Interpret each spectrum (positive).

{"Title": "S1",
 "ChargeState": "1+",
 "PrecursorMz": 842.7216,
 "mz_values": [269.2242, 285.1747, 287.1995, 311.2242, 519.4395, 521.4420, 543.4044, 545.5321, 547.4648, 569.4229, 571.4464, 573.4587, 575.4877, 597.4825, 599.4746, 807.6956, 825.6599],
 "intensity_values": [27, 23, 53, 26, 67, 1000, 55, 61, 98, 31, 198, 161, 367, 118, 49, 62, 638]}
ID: Ion formula C53H96NO6+; adduct and structure open. Eluted at 26.4 min.

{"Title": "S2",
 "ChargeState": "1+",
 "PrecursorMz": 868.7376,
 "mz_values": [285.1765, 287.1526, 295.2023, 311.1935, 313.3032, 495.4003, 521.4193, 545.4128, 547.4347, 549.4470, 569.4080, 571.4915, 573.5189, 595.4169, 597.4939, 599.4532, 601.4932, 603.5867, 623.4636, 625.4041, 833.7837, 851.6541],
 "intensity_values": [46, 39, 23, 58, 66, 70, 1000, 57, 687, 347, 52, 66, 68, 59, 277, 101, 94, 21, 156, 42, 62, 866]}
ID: Best ion formula, uncertain: C55H98NO6+. Likely class: Glycerolipids. Eluted at 26.5 min.
Assigned peaks: 599.4532: C37H61NO5+• | 571.4915: C34H67O6+ | 547.4347: C34H59O5+ | 521.4193: C32H57O5+

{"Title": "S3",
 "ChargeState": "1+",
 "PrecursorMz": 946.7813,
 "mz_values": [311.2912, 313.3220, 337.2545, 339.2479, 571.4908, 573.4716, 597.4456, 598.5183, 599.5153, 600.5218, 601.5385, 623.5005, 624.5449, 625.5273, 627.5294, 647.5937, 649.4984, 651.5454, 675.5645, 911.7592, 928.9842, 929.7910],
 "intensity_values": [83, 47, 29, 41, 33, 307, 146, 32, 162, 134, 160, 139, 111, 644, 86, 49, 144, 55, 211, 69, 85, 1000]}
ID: Best ion formula, uncertain: C61H104NO6+. Eluted at 26.7 min.

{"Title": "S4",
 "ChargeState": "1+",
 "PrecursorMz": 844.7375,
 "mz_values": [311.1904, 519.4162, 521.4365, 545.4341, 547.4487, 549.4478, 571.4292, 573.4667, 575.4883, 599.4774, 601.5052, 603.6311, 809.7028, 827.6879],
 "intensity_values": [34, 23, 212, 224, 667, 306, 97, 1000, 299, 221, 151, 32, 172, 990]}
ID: Best ion formula, uncertain: C53H98NO6+. Some main peaks are unassigned, so the spectrum may be mixed. Eluted at 26.7 min.

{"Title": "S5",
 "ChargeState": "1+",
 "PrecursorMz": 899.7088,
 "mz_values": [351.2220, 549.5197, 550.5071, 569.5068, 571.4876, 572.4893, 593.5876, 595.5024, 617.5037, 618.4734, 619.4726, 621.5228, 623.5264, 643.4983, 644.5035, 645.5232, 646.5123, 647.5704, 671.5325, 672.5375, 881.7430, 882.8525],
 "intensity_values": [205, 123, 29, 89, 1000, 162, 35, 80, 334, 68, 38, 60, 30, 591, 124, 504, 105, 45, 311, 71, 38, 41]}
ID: Best ion formula, uncertain: C57H96NaO6+. Eluted at 26.7 min.
Assigned peaks: 549.5197: C34H70NaO3+

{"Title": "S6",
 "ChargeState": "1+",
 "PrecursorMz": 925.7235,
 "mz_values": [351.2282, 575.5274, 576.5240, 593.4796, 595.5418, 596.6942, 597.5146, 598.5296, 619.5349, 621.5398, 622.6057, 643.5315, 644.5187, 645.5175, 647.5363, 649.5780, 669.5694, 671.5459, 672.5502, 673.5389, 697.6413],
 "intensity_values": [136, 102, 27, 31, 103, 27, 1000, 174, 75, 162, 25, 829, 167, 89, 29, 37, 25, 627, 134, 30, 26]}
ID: Best ion formula, uncertain: C59H98NaO6+. A better scan would help confirm this. Eluted at 26.7 min.

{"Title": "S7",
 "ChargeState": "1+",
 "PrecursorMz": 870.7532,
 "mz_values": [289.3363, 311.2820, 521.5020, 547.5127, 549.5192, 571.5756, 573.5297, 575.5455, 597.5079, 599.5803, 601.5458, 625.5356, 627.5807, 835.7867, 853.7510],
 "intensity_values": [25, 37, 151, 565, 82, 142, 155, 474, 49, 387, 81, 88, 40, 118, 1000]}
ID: Best ion formula, uncertain: C55H100NO6+. Likely class: Glycerolipids. Eluted at 26.8 min.
Assigned peaks: 853.7510: C55H99NO5+• | 597.5079: C36H69O6+ | 547.5127: C39H65N+•

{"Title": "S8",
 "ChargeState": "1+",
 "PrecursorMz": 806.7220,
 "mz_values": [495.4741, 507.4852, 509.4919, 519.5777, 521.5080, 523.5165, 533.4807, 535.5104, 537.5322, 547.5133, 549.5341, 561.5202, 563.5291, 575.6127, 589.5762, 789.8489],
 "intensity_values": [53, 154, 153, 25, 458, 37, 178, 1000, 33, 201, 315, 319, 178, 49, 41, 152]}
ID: Best ion formula, uncertain: C50H96NO6+. Eluted at 26.8 min.

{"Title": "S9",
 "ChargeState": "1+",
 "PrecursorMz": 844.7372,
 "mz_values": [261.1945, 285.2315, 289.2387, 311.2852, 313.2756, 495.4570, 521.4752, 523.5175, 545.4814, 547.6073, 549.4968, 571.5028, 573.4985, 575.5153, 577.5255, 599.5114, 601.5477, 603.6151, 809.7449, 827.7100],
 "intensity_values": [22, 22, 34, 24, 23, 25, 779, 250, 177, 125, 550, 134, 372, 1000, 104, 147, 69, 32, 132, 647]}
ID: Best ion formula, uncertain: C53H98NO6+. Eluted at 26.9 min.

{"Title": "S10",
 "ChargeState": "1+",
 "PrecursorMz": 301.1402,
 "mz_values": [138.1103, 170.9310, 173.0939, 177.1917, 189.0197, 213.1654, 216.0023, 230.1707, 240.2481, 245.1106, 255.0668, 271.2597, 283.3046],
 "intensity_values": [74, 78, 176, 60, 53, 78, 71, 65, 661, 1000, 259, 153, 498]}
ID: Best ion formula, uncertain: C16H22NaO4+. A better scan would help confirm this. Eluted at 26.9 min.

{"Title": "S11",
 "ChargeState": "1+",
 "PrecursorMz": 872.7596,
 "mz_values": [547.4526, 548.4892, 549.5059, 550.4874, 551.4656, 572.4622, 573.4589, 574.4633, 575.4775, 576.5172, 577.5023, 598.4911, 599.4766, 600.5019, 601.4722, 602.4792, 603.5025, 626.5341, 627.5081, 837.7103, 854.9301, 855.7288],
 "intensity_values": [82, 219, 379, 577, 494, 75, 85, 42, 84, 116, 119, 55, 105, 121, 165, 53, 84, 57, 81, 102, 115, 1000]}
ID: Best ion formula, uncertain: C55H100NO6+. The selected precursor is its M+2 isotope peak. Eluted at 26.9 min.

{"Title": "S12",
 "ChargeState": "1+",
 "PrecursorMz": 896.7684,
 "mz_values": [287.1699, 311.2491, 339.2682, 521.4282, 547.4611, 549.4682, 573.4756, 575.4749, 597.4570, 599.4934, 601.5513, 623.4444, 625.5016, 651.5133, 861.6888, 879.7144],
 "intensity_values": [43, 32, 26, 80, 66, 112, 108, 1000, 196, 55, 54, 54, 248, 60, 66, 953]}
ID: Ion formula C57H102NO6+; adduct and structure open. A better scan would help confirm this. Some main peaks are unassigned, so the spectrum may be mixed. Eluted at 26.9 min.

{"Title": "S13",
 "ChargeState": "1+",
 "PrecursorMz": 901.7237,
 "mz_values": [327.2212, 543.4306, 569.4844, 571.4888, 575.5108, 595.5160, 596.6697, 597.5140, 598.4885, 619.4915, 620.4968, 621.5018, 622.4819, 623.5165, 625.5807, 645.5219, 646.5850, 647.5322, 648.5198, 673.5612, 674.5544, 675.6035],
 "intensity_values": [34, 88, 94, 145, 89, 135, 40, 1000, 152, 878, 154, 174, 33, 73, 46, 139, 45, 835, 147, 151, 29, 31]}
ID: Ion formula C57H98NaO6+; adduct and structure open. A better scan would help confirm this. Eluted at 26.9 min.

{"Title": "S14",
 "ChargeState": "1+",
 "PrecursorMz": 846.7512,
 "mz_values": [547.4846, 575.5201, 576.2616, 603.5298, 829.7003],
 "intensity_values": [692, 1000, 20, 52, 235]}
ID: Best ion formula, uncertain: C53H100NO6+. Eluted at 27.0 min.

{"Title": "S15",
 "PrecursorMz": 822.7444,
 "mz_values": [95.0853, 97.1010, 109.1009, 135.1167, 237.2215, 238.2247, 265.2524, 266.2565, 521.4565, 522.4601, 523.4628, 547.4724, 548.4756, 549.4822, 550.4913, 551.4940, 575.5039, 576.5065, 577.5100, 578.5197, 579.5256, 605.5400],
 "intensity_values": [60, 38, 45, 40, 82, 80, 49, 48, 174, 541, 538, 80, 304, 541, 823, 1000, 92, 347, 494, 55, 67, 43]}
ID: Best ion formula, uncertain: C51H98NO6+. The selected precursor is its M+2 isotope peak. Eluted at 27.0 min.

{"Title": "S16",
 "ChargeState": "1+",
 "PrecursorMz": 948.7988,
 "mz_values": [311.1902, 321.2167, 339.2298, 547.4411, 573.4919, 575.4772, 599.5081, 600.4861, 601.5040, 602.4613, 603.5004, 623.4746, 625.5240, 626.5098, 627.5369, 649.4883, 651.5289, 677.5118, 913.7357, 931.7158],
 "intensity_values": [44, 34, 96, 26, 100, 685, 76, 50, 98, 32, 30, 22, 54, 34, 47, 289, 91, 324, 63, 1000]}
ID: Best ion formula, uncertain: C61H106NO6+. Eluted at 27.0 min.

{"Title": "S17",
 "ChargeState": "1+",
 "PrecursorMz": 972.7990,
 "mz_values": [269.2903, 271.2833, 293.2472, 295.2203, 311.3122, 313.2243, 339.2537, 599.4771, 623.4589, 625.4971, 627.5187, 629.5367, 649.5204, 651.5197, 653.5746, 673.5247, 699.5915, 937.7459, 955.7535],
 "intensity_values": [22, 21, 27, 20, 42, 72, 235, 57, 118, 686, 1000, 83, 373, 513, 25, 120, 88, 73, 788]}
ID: Ion formula C63H106NO6+; adduct and structure open. Likely class: Glycerolipids. Eluted at 27.0 min.
Assigned peaks: 699.5915: C45H79O5+ | 673.5247: C41H71NO6+• | 651.5197: C42H69NO4+• | 649.5204: C43H69O4+ | 625.4971: C44H65O2+ | 339.2537: C20H35O4+

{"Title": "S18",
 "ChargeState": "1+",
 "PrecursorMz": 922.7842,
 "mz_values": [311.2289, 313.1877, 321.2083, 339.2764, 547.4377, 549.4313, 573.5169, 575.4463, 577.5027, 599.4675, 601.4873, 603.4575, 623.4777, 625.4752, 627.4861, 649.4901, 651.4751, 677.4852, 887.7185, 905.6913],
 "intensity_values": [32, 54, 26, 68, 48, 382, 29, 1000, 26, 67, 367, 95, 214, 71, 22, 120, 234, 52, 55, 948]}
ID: Best ion formula, uncertain: C59H104NO6+. Some main peaks are unassigned, so the spectrum may be mixed. Eluted at 27.1 min.

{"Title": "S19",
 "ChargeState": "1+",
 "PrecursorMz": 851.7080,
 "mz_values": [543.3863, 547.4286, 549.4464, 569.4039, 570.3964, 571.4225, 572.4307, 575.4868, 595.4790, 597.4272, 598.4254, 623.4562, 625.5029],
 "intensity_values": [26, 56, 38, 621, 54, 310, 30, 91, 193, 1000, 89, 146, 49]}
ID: Ion formula C53H96NaO6+; adduct and structure open. A better scan would help confirm this. Eluted at 27.1 min.

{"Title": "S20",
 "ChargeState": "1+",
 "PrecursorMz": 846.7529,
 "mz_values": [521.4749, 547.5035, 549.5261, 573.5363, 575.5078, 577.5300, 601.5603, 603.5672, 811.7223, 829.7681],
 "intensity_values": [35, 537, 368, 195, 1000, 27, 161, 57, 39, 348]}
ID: Ion formula C53H100NO6+; adduct and structure open. A better scan would help confirm this. Eluted at 27.1 min.

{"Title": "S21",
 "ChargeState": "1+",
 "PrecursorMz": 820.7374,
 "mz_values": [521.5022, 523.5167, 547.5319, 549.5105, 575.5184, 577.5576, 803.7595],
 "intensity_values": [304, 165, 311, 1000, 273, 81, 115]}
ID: Ion formula C51H98NO6+; adduct and structure open. Likely class: Glycerolipids. A better scan would help confirm this. Eluted at 27.1 min.
Assigned peaks: 577.5576: C38H73O3+

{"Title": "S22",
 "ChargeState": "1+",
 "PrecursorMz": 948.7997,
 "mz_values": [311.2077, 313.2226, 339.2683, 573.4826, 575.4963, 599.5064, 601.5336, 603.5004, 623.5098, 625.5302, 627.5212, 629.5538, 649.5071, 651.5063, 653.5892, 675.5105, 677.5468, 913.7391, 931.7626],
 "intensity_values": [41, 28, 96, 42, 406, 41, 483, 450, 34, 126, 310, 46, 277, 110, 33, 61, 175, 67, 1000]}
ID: Best ion formula, uncertain: C61H106NO6+. Eluted at 27.1 min.

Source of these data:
Organism or sample type: Homo sapiens
Mass spectrometer: LTQ Orbitrap Velos
Time: 24 h post infection
Treatment: Zika virus infection
Method: positive ion mode lipidomics, LC-MS/MS
Strain: Huh7 cell line
Material: cultured cells (lipid extract)
Study: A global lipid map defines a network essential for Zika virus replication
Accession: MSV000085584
